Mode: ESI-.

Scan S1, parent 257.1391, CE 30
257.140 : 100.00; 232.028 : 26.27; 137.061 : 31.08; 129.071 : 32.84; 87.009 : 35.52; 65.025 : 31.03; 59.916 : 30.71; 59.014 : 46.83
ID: Tentative composition C13H21O5-. The spectrum may be mixed. Elutes at 1.4 min.
Peak assignments: 257.140 precursor; 137.061 C8H9O2-; 129.071 C10H9-; 87.009 C3H3O3-; 65.025 CH5O3-; 59.014 C2H3O2-

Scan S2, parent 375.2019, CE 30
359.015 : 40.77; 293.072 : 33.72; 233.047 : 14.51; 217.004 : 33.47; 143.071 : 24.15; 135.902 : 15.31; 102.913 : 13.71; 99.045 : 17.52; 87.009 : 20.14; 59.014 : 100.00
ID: Tentative composition C18H31O8-. The spectrum may be mixed. Elutes at 1.4 min.
Peak assignments: 143.071 C7H11O3-; 99.045 C5H7O2-; 87.009 C3H3O3-; 59.014 C2H3O2-

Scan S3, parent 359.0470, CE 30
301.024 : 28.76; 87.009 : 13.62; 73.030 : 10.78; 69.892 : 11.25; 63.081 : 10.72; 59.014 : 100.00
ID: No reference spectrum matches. Formula: undetermined. Elutes at 1.4 min.

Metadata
MS platform: Thermo Orbitrap ID-X Tribrid
Run type: pooled QC
Method: negative mode lipidomics, C18
This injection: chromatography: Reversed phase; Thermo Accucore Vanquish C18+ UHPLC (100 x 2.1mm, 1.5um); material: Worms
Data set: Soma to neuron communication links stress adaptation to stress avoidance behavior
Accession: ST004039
